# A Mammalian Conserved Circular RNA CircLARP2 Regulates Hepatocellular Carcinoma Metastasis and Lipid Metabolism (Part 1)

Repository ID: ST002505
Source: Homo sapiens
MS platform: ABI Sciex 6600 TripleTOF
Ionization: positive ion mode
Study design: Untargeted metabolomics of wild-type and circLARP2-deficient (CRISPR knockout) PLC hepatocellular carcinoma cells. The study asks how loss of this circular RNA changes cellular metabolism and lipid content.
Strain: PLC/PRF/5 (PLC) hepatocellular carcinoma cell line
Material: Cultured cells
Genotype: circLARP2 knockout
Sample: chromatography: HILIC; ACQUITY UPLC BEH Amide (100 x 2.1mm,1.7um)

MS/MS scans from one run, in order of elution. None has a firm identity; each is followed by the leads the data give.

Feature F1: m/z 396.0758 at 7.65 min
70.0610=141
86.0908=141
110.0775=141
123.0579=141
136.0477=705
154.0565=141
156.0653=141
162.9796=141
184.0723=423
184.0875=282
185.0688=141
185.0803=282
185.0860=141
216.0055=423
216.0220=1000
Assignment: Unknown.

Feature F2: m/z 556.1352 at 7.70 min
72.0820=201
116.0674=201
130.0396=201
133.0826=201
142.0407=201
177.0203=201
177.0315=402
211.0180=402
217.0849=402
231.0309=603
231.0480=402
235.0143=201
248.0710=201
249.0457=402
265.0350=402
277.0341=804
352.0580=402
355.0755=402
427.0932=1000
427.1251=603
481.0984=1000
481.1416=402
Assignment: Neutral losses: C5H7NO3 to 427.0932. By mass alone: 72.0820 C4H10N+.

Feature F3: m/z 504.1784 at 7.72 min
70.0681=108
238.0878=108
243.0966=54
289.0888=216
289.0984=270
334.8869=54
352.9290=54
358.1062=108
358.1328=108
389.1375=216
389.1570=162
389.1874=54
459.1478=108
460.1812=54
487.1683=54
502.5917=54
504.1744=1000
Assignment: C18H31N3NaO12+; most likely C18H31N3O12 as [M+Na]+. No structure assigned. This ion alone may not settle the call. Confidence 0.88.
Peak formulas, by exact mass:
- 504.1744 C18H31N3NaO12+ precursor
- 389.1874 C15H30N2NaO8+
- 389.1570 C16H25N2O9+
- 358.1328 C12H24NO11+
- 289.0984 C9H18N2NaO7+
- 238.0878 C15H12NO2+

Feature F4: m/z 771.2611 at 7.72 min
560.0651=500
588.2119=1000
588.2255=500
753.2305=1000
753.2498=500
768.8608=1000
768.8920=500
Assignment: Tentative composition C28H48N2NaO21+. This ion alone may not settle the call. Confidence 0.66.
Peak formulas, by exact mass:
- 753.2498 C28H46N2NaO20+ (H2O lost)
- 560.0651 C15H23NNaO20+

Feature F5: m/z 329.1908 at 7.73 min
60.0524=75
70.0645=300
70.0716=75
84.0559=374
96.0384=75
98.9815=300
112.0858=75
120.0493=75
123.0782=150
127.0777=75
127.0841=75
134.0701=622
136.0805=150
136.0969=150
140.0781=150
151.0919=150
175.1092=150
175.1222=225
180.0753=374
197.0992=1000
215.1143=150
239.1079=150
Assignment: By mass alone: 136.0969 C5H14NO3+, 70.0645 C4H8N+. Often a marker: 70.0645 (proline immonium); isomers are possible. The spectrum may be mixed.

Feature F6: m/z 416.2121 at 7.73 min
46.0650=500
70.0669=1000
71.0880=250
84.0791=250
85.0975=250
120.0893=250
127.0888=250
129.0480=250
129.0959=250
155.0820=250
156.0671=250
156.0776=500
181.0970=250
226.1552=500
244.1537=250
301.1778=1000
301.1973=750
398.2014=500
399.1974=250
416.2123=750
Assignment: Neutral losses: H2O to 398.2014. By mass alone: 46.0650 C2H8N+.

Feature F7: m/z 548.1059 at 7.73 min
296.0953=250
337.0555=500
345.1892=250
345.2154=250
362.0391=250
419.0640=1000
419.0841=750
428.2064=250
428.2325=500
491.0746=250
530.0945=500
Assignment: Neutral losses: H2O to 530.0945, C5H7NO3 to 419.0640. The spectrum may be mixed.

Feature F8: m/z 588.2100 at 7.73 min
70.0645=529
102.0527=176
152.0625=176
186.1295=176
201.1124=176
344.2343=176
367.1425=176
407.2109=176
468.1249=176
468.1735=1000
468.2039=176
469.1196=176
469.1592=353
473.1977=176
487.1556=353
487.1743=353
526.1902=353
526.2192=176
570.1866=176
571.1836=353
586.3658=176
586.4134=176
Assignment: Neutral losses: NH3 to 571.1836. By mass alone: 70.0645 C4H8N+. Often a marker: 70.0645 (proline immonium); isomers are possible.

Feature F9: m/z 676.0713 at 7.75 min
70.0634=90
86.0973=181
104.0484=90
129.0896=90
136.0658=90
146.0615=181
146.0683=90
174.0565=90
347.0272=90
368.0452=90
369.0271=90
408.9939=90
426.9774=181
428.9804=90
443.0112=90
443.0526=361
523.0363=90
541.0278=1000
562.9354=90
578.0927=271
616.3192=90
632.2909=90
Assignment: Tentative composition C19H25N7NaO15P2+. This ion alone may not settle the call. Confidence 0.58. The spectrum may be mixed.
Peak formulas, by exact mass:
- 104.0484 C7H6N+
- 86.0973 C5H12N+

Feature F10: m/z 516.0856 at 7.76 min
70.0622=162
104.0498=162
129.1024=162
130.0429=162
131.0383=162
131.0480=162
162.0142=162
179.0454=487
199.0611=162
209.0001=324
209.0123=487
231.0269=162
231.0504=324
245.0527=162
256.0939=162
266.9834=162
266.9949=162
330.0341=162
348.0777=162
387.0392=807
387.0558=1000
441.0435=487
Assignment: By mass alone: 104.0498 C7H6N+. The spectrum may be mixed.

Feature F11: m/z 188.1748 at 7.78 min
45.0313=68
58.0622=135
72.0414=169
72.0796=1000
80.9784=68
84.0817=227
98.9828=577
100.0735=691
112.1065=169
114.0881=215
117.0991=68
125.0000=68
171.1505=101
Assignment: The ion is C9H22N3O+. This scan alone may not settle the call. Much of the strong signal is not assigned to this ion.

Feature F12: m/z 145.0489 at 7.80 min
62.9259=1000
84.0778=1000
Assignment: Tentative composition C6H9O4+. This scan alone may not settle the call. Much of the strong signal is not assigned to this ion.

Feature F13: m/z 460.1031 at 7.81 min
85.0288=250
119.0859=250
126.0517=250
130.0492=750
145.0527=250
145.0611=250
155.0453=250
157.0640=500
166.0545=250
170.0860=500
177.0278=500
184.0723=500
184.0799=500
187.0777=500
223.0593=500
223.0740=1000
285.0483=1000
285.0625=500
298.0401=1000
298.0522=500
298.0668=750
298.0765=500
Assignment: Ranked ion formulas (unconfirmed): C17H22N3O10S+ (100% of fragment height). Neutral losses: C6H10O5 to 298.0522. By mass alone: 119.0859 C9H11+, 85.0288 C4H5O2+.

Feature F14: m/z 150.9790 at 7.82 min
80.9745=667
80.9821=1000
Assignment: Tentative composition C5H4KO3+. This ion alone may not settle the call. Much of the strong signal is not assigned to this ion.

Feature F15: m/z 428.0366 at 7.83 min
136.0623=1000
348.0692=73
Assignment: Likely Adenosine 5'-diphosphate, Nc1ncnc2c1ncn2C1OC(COP(=O)(O)OP(=O)(O)O)C(O)C1O or a close isomer (C10H15N5O10P2, [M+H]+). Likely class: Purine nucleotides. Confidence 0.87.
Peak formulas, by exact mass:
- 348.0692 C10H15N5O7P+ (HPO3 lost)
Ranked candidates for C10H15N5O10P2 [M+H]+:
- Adenosine 5'-diphosphate, Nc1ncnc2c1ncn2C1OC(COP(=O)(O)OP(=O)(O)O)C(O)C1O (0.45)
- Adenosine 3',5'-diphosphate, Nc1ncnc2c1ncn2C1OC(COP(=O)(O)O)C(OP(=O)(O)O)C1O (0.05)
- none of these (0.50)

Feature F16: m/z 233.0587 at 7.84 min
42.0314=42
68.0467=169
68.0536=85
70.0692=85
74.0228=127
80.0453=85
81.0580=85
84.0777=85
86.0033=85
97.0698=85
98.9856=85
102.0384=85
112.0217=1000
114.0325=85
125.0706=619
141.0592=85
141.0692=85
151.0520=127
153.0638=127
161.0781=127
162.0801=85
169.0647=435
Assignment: Ranked ion formulas (unconfirmed): C8H13N2O4S+ (56% of fragment height). By mass alone: 74.0228 C2H4NO2+.

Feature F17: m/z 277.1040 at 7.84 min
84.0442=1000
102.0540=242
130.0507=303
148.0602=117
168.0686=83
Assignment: Likely .gamma.-Glutamyl-L-glutamic Acid, NC(CCC(=O)NC(CCC(=O)O)C(=O)O)C(=O)O (C10H16N2O7, [M+H]+). Likely class: Carboxylic acids and derivatives. Confidence 0.83.
Peak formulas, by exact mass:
- 148.0602 C5H10NO4+ (*NC(CCC(=O)O)C(=O)O)
- 130.0507 C5H8NO3+ (*C(=O)CCC(N)C(=O)O)
- 102.0540 C4H8NO2+ (*CCC(N)C(=O)O)
- 84.0442 C4H6NO+
Ranked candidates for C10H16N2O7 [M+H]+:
- .gamma.-Glutamyl-L-glutamic Acid, NC(CCC(=O)NC(CCC(=O)O)C(=O)O)C(=O)O (0.83)
- Glu-glu, NC(CCC(=O)O)C(=O)NC(CCC(=O)O)C(=O)O (0.05)
- none of these (0.12)

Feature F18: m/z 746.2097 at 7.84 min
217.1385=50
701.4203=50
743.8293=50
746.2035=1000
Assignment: Tentative composition C26H45KNO21+. This ion alone may not settle the call. The spectrum may be mixed.

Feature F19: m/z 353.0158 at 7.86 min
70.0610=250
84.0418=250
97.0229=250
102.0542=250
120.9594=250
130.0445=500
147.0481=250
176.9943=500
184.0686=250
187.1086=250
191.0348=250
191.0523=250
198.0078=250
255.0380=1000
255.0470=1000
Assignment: Neutral losses: H3PO4 to 255.0380. By mass alone: 102.0542 C4H8NO2+.

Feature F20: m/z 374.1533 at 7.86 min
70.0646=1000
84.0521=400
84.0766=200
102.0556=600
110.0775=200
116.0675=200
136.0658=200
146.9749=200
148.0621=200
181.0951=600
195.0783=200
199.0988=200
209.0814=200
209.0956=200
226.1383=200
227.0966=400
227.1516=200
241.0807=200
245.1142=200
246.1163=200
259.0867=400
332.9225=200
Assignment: Tentatively Pro-Glu-Glu, O=C(O)CCC(NC(=O)C(CCC(=O)O)NC(=O)C1CCCN1)C(=O)O or a related isomer (C15H23N3O8, [M+H]+). This scan alone may not settle the call. Confidence 0.51.
Peak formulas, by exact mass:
- 245.1142 C10H17N2O5+
- 241.0807 C10H13N2O5+
- 226.1383 C7H20N3O5+
- 209.0814 C11H13O4+
- 102.0556 C4H8NO2+
- 70.0646 C4H8N+
Ranked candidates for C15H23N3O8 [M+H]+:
- Pro-Glu-Glu, O=C(O)CCC(NC(=O)C(CCC(=O)O)NC(=O)C1CCCN1)C(=O)O (0.51)
- none of these (0.49)

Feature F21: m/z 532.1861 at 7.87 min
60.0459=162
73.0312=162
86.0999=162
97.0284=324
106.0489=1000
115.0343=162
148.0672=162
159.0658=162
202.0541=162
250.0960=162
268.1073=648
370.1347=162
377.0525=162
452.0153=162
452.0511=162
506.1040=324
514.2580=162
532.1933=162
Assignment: By mass alone: 106.0489 C3H8NO3+. The spectrum may be mixed.

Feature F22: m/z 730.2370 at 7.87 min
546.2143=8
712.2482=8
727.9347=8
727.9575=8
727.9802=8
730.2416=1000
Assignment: Tentative composition C26H45NNaO21+. This scan alone may not settle the call.
